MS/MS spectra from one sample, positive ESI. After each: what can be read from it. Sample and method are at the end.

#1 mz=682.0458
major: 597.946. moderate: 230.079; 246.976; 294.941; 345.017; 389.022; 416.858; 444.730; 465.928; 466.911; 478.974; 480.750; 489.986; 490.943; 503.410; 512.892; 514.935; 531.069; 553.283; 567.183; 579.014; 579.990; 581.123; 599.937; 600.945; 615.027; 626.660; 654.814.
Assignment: Likely inorganic or metal-containing ion. Retention time: 269 s.

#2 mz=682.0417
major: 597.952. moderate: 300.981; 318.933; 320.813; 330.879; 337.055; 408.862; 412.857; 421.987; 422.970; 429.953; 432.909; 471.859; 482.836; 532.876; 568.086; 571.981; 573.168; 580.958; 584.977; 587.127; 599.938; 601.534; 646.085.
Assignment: Likely inorganic or metal-containing ion. Retention time: 814 s.

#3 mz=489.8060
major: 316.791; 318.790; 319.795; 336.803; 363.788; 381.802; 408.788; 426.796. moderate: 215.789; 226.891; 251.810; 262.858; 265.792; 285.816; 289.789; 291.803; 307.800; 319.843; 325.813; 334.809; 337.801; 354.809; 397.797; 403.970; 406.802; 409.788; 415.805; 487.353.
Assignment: Likely inorganic or metal-containing ion. Retention time: 646 s.

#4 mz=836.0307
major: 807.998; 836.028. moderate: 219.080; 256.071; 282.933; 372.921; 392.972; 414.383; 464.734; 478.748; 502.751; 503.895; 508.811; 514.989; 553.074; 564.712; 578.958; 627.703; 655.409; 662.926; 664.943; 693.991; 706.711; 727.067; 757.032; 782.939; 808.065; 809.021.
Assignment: Losses from the precursor: HCN to 809.021, C2H4 to 807.998. Retention time: 258 s.

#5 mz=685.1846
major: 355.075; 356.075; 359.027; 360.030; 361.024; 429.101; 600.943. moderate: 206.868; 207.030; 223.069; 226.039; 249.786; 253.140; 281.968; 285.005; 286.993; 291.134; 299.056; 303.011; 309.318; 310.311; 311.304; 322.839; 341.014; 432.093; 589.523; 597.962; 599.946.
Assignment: Likely siloxane background ion. This scan alone may not settle the call. Retention time: 575 s.

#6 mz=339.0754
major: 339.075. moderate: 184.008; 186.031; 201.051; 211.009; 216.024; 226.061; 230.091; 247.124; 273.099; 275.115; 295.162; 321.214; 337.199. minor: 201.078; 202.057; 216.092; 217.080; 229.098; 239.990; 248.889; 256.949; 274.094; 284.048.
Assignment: Formula candidates: C13H15N4O5S+ (57% of fragment height). Retention time: 228 s.

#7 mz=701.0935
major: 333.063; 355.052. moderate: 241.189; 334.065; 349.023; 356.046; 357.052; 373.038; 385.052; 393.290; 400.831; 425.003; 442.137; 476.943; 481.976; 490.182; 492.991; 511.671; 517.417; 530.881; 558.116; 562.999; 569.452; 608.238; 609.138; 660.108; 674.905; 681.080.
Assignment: Not annotated. Retention time: 235 s.

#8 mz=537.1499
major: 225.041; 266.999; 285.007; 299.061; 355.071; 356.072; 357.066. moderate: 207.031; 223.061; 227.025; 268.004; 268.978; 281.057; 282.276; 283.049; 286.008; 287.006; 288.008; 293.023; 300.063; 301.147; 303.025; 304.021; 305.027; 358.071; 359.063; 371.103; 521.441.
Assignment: Likely siloxane background ion. Retention time: 511 s.

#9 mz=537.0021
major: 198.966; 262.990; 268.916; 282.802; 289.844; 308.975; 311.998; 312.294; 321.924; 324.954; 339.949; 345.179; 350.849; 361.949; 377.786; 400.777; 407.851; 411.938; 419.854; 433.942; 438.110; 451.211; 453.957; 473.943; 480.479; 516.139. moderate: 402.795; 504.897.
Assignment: Likely inorganic or metal-containing ion. Retention time: 754 s.

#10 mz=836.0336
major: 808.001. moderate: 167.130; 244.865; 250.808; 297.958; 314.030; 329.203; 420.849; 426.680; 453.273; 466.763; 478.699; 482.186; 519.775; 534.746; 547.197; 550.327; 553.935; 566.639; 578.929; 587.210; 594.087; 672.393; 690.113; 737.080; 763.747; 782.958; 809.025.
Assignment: Losses from the precursor: HCN to 809.025, C2H4 to 808.001. Retention time: 444 s.

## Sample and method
Acquired on: maXis
Method: C18 reversed phase, ESI, maXis Q-TOF
Run type: standard
Project: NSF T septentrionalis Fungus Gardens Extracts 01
